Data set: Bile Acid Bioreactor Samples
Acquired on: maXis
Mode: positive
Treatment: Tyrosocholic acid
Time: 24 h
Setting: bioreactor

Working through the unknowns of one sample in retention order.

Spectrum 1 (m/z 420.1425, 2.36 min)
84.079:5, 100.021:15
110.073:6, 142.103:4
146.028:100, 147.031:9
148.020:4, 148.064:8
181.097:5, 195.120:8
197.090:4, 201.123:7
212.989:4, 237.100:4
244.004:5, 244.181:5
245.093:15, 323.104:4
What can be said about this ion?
C16H26N3O8S+; most likely C16H25N3O8S as [M+H]+. No structure assigned. This scan alone may not settle the call. Confidence 0.75.
Assigned peaks: 323.104 C15H19N2O4S+ (CH7NO4 lost); 244.004 C7H6N3O5S+; 201.123 C9H17N2O3+; 197.090 C9H13N2O3+; 195.120 C12H19S+; 181.097 C9H13N2O2+; 148.020 C8H6NS+; 146.028 C5H8NO2S+; 100.021 C4H6NS+; 84.079 C5H10N+

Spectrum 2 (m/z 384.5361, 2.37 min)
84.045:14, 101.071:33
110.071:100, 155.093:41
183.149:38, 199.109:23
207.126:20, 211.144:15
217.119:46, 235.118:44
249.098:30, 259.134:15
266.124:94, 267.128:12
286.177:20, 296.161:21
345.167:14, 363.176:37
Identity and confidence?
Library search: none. Formula: undetermined. Low-mass fragments fit 101.071 C4H9N2O+, 84.045 C4H6NO+.

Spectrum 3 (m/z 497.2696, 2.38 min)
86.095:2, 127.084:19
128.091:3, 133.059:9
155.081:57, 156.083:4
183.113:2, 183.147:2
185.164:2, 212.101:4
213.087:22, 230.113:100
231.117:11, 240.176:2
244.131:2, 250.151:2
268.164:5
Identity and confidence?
Tentatively CCC(C)C(NC(=O)C1CCCN1C(=O)CN)C(=O)N1CCCC1C(=O)NC(CC(N)=O)C(=O)O or a related isomer (C22H36N6O7, [M+H]+). Confidence 0.52.
Assigned peaks: 230.113 C9H16N3O4+; 155.081 C7H11N2O2+
Structure candidates for C22H36N6O7 [M+H]+, most likely first: CCC(C)C(NC(=O)C1CCCN1C(=O)CN)C(=O)N1CCCC1C(=O)NC(CC(N)=O)C(=O)O 0.30; CC(C)CC(NC(=O)C1CCCN1C(=O)CN)C(=O)N1CCCC1C(=O)NC(CC(N)=O)C(=O)O (in silico) 0.10; none of these 0.60

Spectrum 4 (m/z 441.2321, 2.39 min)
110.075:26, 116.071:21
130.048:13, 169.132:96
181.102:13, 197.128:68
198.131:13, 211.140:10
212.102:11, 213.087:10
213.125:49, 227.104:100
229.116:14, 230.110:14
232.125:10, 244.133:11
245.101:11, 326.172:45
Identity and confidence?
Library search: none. Formula: undetermined. Low-mass fragments fit 116.071 C5H10NO2+.

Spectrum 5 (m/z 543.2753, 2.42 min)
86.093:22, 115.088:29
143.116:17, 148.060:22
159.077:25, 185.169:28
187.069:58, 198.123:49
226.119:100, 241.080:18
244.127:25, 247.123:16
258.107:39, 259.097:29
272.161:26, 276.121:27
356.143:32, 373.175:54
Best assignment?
C23H39N6O9+; most likely C23H38N6O9 as [M+H]+. No structure assigned. Confidence 0.87.
Assigned peaks: 247.123 C17H15N2+; 226.119 C10H16N3O3+; 198.123 C9H16N3O2+; 159.077 C6H11N2O3+; 115.088 C5H11N2O+

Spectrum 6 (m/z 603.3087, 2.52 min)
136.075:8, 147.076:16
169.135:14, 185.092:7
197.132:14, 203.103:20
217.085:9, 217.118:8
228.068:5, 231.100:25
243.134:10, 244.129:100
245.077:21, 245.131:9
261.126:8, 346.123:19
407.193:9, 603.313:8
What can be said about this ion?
Tentatively CC(C)C(N)C(=O)N1CCCC1C(=O)NC(Cc1ccc(O)cc1)C(=O)N1CCCC1C(=O)NC(CCC(N)=O)C(=O)O or a related isomer (C29H42N6O8, [M+H]+). Likely class: Polypeptides. This scan alone may not settle the call. Confidence 0.70.
Assigned peaks: 603.313 C29H43N6O8+ precursor; 346.123 C13H20N3O8+; 261.126 C19H17O+; 244.129 C10H18N3O4+; 197.132 C15H17+; 185.092 C8H13N2O3+; 169.135 C9H17N2O+; 147.076 C5H11N2O3+; 136.075 C8H10NO+
Structure candidates for C29H42N6O8 [M+H]+, most likely first: CC(C)C(N)C(=O)N1CCCC1C(=O)NC(Cc1ccc(O)cc1)C(=O)N1CCCC1C(=O)NC(CCC(N)=O)C(=O)O 0.70; none of these 0.30

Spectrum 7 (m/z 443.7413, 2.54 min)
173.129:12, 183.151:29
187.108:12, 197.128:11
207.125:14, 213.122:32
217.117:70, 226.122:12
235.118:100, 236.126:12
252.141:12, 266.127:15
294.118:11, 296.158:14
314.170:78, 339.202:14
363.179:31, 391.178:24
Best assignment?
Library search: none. Formula: undetermined.

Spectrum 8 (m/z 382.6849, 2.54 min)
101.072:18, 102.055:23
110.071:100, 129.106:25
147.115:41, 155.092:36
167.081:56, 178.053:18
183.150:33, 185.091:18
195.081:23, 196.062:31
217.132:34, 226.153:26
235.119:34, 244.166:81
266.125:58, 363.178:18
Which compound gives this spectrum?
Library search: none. Formula: undetermined. Low-mass fragments fit 102.055 C4H8NO2+, 101.072 C4H9N2O+.

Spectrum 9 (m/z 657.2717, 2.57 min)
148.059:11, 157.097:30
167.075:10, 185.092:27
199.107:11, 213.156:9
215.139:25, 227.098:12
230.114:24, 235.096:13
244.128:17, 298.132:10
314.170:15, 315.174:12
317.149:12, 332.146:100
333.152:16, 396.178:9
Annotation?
C27H41N6O13+; most likely C27H40N6O13 as [M+H]+. No structure assigned. This scan alone may not settle the call. Confidence 0.88.
Assigned peaks: 230.114 C9H16N3O4+; 227.098 C5H15N4O6+; 215.139 C10H19N2O3+; 199.107 C9H15N2O3+; 185.092 C8H13N2O3+; 157.097 C7H13N2O2+; 148.059 C5H10NO4+
Structure candidates for C27H40N6O13 [M+H]+, most likely first: CC(C)C(NC(=O)C(CC(=O)O)NC(=O)C1CCC(=O)N1)C(=O)N1CCCC1C(=O)NC(CO)C(=O)NC(CCC(=O)O)C(=O)O (in silico) 0.18; none of these 0.82

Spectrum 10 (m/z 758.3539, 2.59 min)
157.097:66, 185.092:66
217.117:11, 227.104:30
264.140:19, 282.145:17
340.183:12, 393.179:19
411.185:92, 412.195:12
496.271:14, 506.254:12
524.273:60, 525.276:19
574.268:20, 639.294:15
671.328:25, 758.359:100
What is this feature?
Best ion formula, uncertain: C32H52N7O14+. Confidence 0.68.
Assigned peaks: 758.359 C32H52N7O14+ precursor; 671.328 C29H47N6O12+ (C3H5NO2 lost); 185.092 C8H13N2O3+; 157.097 C7H13N2O2+

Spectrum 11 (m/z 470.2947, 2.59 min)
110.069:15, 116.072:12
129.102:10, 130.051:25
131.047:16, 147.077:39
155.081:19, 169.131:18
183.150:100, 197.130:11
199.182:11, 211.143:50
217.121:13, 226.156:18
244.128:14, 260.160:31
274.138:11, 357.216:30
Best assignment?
C22H40N5O6+; most likely C22H39N5O6 as [M+H]+. No structure assigned. Likely class: Polypeptides. This scan alone may not settle the call. Confidence 0.91.
Assigned peaks: 274.138 C11H20N3O5+; 260.160 C11H22N3O4+; 226.156 C11H20N3O2+; 217.121 C14H17O2+; 211.143 C11H19N2O2+; 199.182 C11H23N2O+; 197.130 C10H17N2O2+; 183.150 C10H19N2O+; 155.081 C7H11N2O2+; 147.077 C5H11N2O3+; 130.051 C5H8NO3+; 129.102 C6H13N2O+; 116.072 C5H10NO2+; 110.069 C5H8N3+

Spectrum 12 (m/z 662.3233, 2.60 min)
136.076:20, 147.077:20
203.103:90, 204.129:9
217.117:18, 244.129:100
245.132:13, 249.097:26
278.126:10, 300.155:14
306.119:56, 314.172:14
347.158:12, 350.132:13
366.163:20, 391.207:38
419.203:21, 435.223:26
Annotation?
C29H44N9O9+; most likely C29H43N9O9 as [M+H]+. No structure assigned. Confidence 0.75.
Assigned peaks: 147.077 C5H11N2O3+; 136.076 C8H10NO+
Structure candidates for C29H43N9O9 [M+H]+, most likely first: CCC(C)C(NC(=O)CNC(=O)C(Cc1cnc[nH]1)NC(=O)C1CCC(=O)N1)C(=O)N1CCCC1C(=O)NC(CCC(N)=O)C(=O)O (in silico) 0.13; none of these 0.87

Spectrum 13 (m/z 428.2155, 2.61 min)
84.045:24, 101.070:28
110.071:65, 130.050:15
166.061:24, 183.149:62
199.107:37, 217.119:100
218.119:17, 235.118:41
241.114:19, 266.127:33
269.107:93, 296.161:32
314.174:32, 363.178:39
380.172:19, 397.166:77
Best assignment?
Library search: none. Formula: undetermined. Low-mass fragments fit 101.070 C4H9N2O+.

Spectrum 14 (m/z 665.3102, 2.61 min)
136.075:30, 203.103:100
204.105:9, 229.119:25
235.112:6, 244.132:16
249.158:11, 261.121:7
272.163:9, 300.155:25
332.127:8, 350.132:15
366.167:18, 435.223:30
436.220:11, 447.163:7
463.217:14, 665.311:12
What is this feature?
C30H45N6O11+; most likely C30H44N6O11 as [M+H]+. No structure assigned. Confidence 0.76.
Assigned peaks: 665.311 C30H45N6O11+ precursor; 300.155 C13H22N3O5+; 136.075 C8H10NO+

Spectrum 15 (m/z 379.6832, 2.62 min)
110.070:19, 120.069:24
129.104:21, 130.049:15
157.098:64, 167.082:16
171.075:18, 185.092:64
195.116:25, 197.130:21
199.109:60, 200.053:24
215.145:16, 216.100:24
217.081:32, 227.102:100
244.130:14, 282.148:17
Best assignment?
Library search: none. Formula: undetermined.

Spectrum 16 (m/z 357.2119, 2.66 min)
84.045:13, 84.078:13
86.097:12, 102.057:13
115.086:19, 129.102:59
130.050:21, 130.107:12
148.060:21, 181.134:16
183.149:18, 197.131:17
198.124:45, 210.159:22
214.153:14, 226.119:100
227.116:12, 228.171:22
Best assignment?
C16H29N4O5+; most likely C16H28N4O5 as [M+H]+. No structure assigned. Confidence 0.88.
Assigned peaks: 228.171 C11H22N3O2+; 226.119 C10H16N3O3+; 214.153 C10H20N3O2+; 210.159 C11H20N3O+; 198.124 C9H16N3O2+; 183.149 C10H19N2O+; 181.134 C10H17N2O+; 148.060 C5H10NO4+; 130.050 C5H8NO3+; 129.102 C6H13N2O+; 115.086 C5H11N2O+; 86.097 C5H12N+; 84.045 C4H6NO+
Structure candidates for C16H28N4O5 [M+H]+, most likely first: Pro-Gln-Ile, CCC(C)C(NC(=O)C(CCC(N)=O)NC(=O)C1CCCN1)C(=O)O 0.16; none of these 0.84

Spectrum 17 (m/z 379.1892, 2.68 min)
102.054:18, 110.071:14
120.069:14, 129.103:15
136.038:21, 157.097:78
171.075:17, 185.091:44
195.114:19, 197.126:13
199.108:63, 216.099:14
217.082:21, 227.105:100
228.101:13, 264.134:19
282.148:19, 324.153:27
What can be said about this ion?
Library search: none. Formula: undetermined. Low-mass fragments fit 102.054 C4H8NO2+.

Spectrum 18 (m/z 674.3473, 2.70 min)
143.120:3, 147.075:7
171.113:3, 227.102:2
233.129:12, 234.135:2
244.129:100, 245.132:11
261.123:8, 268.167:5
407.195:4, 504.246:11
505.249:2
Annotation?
Tentatively CC(N)C(=O)NC(C(=O)N1CCCC1C(=O)NC(Cc1ccc(O)cc1)C(=O)N1CCCC1C(=O)NC(CCC(N)=O)C(=O)O)C(C)C or a related isomer (C32H47N7O9, [M+H]+). Confidence 0.51.
Assigned peaks: 261.123 C14H17N2O3+; 233.129 C13H17N2O2+; 147.075 C5H11N2O3+
Structure candidates for C32H47N7O9 [M+H]+, most likely first: CC(N)C(=O)NC(C(=O)N1CCCC1C(=O)NC(Cc1ccc(O)cc1)C(=O)N1CCCC1C(=O)NC(CCC(N)=O)C(=O)O)C(C)C 0.51; none of these 0.49

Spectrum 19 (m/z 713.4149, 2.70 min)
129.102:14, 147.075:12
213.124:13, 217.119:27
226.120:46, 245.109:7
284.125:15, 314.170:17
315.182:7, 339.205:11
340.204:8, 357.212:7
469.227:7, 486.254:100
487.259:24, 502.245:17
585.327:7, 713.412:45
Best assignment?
C32H57N8O10+; most likely C32H56N8O10 as [M+H]+. No structure assigned. This scan alone may not settle the call. Confidence 0.91.
Assigned peaks: 713.412 C32H57N8O10+ precursor; 213.124 C10H17N2O3+; 129.102 C6H13N2O+

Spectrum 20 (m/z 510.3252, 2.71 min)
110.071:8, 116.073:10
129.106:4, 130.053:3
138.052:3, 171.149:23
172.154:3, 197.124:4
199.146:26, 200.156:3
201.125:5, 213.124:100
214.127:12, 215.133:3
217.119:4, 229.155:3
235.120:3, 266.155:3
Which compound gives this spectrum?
Likely CC(C)C(N)C(=O)NC(C(=O)NC(C(=O)N1CCCC1C(=O)N1CCCC1C(=O)O)C(C)C)C(C)C or a close isomer (C25H43N5O6, [M+H]+). Likely class: Polypeptides. Confidence 0.74.
Assigned peaks: 213.124 C10H17N2O3+; 199.146 C15H19+; 171.149 C9H19N2O+; 110.071 C5H8N3+
Structure candidates for C25H43N5O6 [M+H]+, most likely first: CC(C)C(N)C(=O)NC(C(=O)NC(C(=O)N1CCCC1C(=O)N1CCCC1C(=O)O)C(C)C)C(C)C 0.74; none of these 0.26

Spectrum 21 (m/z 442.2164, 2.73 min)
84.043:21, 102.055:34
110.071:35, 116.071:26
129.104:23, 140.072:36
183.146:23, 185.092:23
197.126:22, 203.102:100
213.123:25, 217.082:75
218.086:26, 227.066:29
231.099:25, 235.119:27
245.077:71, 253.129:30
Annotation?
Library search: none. Formula: undetermined. Low-mass fragments fit 140.072 C7H10NO2+, 129.104 C6H13N2O+, 116.071 C5H10NO2+, 102.055 C4H8NO2+.

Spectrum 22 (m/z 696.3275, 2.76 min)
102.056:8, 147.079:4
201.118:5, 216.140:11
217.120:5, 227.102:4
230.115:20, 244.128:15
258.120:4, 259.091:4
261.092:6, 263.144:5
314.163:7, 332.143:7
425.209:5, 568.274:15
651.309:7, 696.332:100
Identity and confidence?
Best ion formula, uncertain: C32H47N7NaO9+. This ion alone may not settle the call. Confidence 0.56.
Assigned peaks: 696.332 C32H47N7NaO9+ precursor; 651.309 C31H44N6NaO8+ (CH3NO lost); 216.140 C14H18NO+; 102.056 C4H8NO2+

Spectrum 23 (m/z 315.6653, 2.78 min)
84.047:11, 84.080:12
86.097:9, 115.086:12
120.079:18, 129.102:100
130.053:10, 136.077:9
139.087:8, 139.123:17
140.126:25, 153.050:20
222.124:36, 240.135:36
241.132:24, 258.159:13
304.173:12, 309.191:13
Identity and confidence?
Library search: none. Formula: undetermined. Low-mass fragments fit 115.086 C5H11N2O+, 86.097 C5H12N+, 84.080 C5H10N+.

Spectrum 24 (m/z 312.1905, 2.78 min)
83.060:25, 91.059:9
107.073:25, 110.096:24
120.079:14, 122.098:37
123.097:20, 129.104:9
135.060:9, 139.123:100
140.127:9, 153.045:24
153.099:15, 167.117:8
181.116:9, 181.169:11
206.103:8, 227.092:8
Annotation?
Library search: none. Formula: undetermined. Low-mass fragments fit 122.098 C8H12N+.

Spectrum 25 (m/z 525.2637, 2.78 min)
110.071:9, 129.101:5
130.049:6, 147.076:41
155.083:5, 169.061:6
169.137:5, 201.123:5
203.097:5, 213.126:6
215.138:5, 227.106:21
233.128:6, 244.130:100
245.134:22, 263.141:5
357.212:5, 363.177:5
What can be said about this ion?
C23H37N6O8+; most likely C23H36N6O8 as [M+H]+. No structure assigned. Confidence 0.84.
Assigned peaks: 233.128 C13H17N2O2+; 215.138 C10H19N2O3+; 213.126 C15H17O+; 201.123 C9H17N2O3+; 169.061 C7H9N2O3+; 147.076 C5H11N2O3+; 130.049 C5H8NO3+; 129.101 C6H13N2O+; 110.071 C5H8N3+
Structure candidates for C23H36N6O8 [M+H]+, most likely first: CC(C)CC(NC(=O)CNC(=O)C1CCC(=O)N1)C(=O)N1CCCC1C(=O)NC(CCC(N)=O)C(=O)O (in silico) 0.06; CCC(C)C(NC(=O)CNC(=O)C1CCC(=O)N1)C(=O)N1CCCC1C(=O)NC(CCC(N)=O)C(=O)O (in silico) 0.04; none of these 0.90
